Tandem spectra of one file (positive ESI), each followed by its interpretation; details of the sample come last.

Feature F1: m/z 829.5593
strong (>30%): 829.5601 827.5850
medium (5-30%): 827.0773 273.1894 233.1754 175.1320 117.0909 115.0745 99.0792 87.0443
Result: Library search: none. No formula scored well. Small ions: 117.0909 C6H13O2+, 87.0443 C4H7O2+. Observed at 9.0 min.

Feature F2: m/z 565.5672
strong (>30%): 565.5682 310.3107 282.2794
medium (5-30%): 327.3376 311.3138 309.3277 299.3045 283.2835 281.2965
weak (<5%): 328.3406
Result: Likely N-[2-(hexadecanoylamino)ethyl]octadecanamide, CCCCCCCCCCCCCCCCCC(=O)NCCNC(=O)CCCCCCCCCCCCCCC or a close isomer (C36H72N2O2, [M+H]+). Observed at 9.0 min.
Fragment ions: 282.2794 = C18H36NO+; 299.3045 = C18H39N2O+; 309.3277 = C20H41N2+; 310.3107 = C20H40NO+; 327.3376 = C20H43N2O+; 565.5682 = C36H73N2O2+ precursor
Candidates for C36H72N2O2 [M+H]+, with the chance of each: 73% N-[2-(hexadecanoylamino)ethyl]octadecanamide, CCCCCCCCCCCCCCCCCC(=O)NCCNC(=O)CCCCCCCCCCCCCCC; 27% something else

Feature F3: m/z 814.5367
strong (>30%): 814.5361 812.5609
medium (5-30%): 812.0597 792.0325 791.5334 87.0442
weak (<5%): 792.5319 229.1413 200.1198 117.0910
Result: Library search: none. No formula scored well. Small ions: 117.0910 C6H13O2+, 87.0442 C4H7O2+. Observed at 9.0 min.

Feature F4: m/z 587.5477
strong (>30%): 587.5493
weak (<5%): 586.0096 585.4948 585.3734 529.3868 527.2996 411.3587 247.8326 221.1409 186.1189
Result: Best ion formula, uncertain: C36H72N2NaO2+. This ion alone may not settle the call. Observed at 9.0 min.

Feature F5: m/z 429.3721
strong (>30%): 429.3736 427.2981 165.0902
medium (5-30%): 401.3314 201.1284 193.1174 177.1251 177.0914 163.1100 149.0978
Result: The ion is C29H49O2+. Observed at 9.1 min.

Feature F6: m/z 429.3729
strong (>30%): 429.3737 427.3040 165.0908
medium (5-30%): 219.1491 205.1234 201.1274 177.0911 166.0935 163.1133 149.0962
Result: Best ion formula, uncertain: C29H49O2+. Observed at 9.1 min.

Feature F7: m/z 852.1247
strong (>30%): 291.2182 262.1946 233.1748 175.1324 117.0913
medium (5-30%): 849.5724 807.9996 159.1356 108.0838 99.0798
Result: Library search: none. No formula scored well. Small ions: 117.0913 C6H13O2+. Observed at 9.1 min.

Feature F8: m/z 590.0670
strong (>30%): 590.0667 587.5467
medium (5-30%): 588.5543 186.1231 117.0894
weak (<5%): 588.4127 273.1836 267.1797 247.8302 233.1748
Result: Likely inorganic or metal-containing ion. Observed at 9.1 min.

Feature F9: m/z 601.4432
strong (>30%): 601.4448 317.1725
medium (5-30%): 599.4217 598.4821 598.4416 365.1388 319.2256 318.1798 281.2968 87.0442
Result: Best ion formula, uncertain: C37H61O6+. This scan alone may not settle the call. Observed at 9.1 min.
Fragment ions: 87.0442 = C4H7O2+; 317.1725 = C19H25O4+; 319.2256 = C20H31O3+; 601.4448 = C37H61O6+ precursor

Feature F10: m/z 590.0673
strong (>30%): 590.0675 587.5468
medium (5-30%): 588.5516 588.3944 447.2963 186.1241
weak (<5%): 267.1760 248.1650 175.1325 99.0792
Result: Likely inorganic or metal-containing ion. Observed at 9.1 min.

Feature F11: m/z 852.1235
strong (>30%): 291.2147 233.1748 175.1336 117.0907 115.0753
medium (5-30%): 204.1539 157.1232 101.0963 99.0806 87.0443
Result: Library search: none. No formula scored well. Small ions: 115.0753 C6H11O2+, 101.0963 C6H13O+, 99.0806 C6H11O+, 87.0443 C4H7O2+. Observed at 9.1 min.

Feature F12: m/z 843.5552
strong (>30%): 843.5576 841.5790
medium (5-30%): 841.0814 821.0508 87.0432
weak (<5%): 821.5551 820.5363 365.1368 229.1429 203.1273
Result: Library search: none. No formula scored well. Small ions: 87.0432 C4H7O2+. Observed at 9.2 min.

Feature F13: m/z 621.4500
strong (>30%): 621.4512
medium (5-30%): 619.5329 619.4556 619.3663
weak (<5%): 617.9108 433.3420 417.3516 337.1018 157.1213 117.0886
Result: Best ion formula, uncertain: C38H62NaO5+. This ion alone may not settle the call. Observed at 9.2 min.

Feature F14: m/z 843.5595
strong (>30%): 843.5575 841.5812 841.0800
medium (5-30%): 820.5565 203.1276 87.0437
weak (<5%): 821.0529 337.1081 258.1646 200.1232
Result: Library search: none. No formula scored well. Small ions: 87.0437 C4H7O2+. Observed at 9.2 min.

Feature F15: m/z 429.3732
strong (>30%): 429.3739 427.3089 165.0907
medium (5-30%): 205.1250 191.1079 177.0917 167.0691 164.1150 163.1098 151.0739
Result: Best ion formula, uncertain: C29H49O2+. Observed at 9.2 min.

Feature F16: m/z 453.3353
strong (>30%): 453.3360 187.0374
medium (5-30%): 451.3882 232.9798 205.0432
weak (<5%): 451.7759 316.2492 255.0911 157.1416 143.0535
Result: Best ion formula, uncertain: C30H45O3+. This scan alone may not settle the call. Observed at 9.2 min.

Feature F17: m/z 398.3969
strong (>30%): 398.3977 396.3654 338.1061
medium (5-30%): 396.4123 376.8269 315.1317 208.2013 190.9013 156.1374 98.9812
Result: Best ion formula, uncertain: C25H52NO2+. This scan alone may not settle the call. Much of the strong signal is not assigned to this ion. Observed at 9.2 min.

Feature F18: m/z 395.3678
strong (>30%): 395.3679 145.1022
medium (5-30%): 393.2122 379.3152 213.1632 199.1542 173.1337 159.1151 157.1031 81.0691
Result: Best ion formula, uncertain: C29H47+. Observed at 9.3 min.

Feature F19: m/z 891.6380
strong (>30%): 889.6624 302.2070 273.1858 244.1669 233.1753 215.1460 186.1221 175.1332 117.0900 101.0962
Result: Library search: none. No formula scored well. Small ions: 101.0962 C6H13O+. Observed at 9.3 min.

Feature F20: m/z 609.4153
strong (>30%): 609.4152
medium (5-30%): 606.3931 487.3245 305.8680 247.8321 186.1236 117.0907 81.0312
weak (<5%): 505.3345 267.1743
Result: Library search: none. No formula scored well. Observed at 9.3 min.

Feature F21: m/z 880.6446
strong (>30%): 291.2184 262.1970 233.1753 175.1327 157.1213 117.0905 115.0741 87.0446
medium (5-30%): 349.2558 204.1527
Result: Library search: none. No formula scored well. Small ions: 87.0446 C4H7O2+. Observed at 9.3 min.

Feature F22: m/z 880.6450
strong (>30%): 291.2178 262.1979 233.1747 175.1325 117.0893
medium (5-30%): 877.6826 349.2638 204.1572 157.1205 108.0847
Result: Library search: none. No formula scored well. Observed at 9.3 min.

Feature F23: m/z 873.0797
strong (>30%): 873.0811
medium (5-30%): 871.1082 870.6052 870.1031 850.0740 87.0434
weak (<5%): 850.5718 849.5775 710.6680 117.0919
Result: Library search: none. No formula scored well. Small ions: 87.0434 C4H7O2+. Observed at 9.3 min.

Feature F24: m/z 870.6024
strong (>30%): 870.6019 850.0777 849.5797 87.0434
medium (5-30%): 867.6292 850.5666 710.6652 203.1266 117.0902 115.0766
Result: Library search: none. No formula scored well. Small ions: 87.0434 C4H7O2+. Observed at 9.3 min.

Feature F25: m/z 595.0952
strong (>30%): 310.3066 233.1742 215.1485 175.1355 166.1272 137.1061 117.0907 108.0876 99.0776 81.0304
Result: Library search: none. No formula scored well. Observed at 9.4 min.

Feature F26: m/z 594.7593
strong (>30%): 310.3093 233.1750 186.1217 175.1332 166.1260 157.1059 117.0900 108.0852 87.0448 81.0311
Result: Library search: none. No formula scored well. Small ions: 87.0448 C4H7O2+. Observed at 9.4 min.

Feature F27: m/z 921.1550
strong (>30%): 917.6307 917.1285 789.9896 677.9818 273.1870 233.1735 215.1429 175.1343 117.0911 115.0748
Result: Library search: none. No formula scored well. Small ions: 117.0911 C6H13O2+. Observed at 9.5 min.

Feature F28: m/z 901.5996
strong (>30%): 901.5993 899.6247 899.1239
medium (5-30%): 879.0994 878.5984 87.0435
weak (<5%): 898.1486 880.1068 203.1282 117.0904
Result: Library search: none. No formula scored well. Small ions: 87.0435 C4H7O2+. Observed at 9.5 min.

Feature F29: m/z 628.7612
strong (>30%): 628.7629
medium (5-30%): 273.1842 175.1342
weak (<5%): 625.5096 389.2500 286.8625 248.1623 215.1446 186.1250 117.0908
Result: Likely inorganic or metal-containing ion. This scan alone may not settle the call. Observed at 9.5 min.

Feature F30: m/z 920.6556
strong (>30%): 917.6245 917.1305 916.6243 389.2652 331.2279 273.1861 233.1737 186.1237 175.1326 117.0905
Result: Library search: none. No formula scored well. Observed at 9.5 min.

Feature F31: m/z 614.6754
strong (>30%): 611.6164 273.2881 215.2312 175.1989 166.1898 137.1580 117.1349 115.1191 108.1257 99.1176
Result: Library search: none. No formula scored well. Small ions: 99.1176 C7H15+. Observed at 9.6 min.

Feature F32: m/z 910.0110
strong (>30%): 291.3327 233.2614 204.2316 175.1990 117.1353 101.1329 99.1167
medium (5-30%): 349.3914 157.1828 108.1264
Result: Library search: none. No formula scored well. Small ions: 101.1329 C7H17+, 99.1167 C7H15+. Observed at 9.6 min.

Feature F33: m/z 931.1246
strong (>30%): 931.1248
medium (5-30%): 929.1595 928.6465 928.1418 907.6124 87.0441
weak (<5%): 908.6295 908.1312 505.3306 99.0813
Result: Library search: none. No formula scored well. Small ions: 87.0441 C4H7O2+. Observed at 9.7 min.

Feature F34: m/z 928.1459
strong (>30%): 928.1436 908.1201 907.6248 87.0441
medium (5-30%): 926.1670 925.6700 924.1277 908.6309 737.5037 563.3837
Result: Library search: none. No formula scored well. Small ions: 87.0441 C4H7O2+. Observed at 9.7 min.

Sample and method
Source: Homo sapiens
Mass spectrometer: maXis
Run details: material: feces
Project: Danone fermentation study
